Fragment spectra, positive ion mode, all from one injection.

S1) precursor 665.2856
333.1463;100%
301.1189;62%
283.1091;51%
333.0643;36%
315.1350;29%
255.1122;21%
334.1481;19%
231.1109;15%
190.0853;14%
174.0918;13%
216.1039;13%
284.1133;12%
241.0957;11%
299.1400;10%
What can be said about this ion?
Possibly a dimer of the ion at 333.1463. Eluted at 232 s.

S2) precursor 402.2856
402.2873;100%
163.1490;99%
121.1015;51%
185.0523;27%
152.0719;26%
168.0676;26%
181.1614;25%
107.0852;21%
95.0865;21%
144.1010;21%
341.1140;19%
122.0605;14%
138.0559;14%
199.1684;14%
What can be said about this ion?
Fragments with one fitting formula: 163.1490 C12H19+, 121.1015 C9H13+, 95.0865 C7H11+. Eluted at 251 s.

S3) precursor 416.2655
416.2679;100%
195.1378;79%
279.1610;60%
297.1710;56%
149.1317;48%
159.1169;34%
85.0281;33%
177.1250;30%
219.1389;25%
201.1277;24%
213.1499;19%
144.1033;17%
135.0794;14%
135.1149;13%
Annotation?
Fragments with one fitting formula: 144.1033 C7H14NO2+. Eluted at 233 s.

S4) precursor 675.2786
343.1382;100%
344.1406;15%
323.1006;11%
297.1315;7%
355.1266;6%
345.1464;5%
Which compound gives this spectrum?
Candidate ion formulas, none certain: C36H44NaO11+ (score 0.10, explains 100%). Eluted at 230 s.

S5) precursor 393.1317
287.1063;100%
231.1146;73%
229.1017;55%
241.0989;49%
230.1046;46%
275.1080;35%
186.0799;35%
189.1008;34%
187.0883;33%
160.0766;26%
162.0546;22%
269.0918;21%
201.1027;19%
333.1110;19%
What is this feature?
Reads as calcium adduct ion (CaC14H27NO9+). Confidence 0.55. Eluted at 225 s.

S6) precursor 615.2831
285.1254;100%
255.1154;70%
299.1411;56%
300.1478;47% (C20H18N3+)
480.2191;43% (C31H30NO4+)
301.1539;37% (C17H21N2O3+)
267.1123;31% (C16H15N2O2+)
315.1359;29%
323.1015;28%
164.0713;24% (C9H10NO2+)
225.1051;20% (C7H17N2O6+)
355.1255;19%
283.1149;19%
284.1286;16% (C17H18NO3+)
What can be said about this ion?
Likely formula C34H38N4O7 ([M+H]+, ion C34H39N4O7+). A better scan would help confirm this. Confidence 0.83. Eluted at 233 s.

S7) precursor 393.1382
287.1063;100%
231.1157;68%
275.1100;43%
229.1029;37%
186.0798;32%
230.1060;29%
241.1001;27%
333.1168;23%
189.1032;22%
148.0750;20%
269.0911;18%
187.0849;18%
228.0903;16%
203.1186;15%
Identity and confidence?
Candidate ion formulas, none certain: C21H21N4O2S+ (score 0.09, explains 100%). Neutral losses: C2H4O2 to 333.1168. Eluted at 224 s.

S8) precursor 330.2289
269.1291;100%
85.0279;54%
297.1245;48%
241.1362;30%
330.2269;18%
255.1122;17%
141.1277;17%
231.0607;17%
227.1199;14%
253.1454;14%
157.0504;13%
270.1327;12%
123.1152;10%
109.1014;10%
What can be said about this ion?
Tentative composition C17H32NO5+. Much of the strong signal is not assigned to this ion. Eluted at 216 s.

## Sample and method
Organism: Homo sapiens
Mass spectrometer: maXis
Material: plasma
Study: S aureus infection biomarkers
Keywords: GNPS, Metabolomics, plasma, human
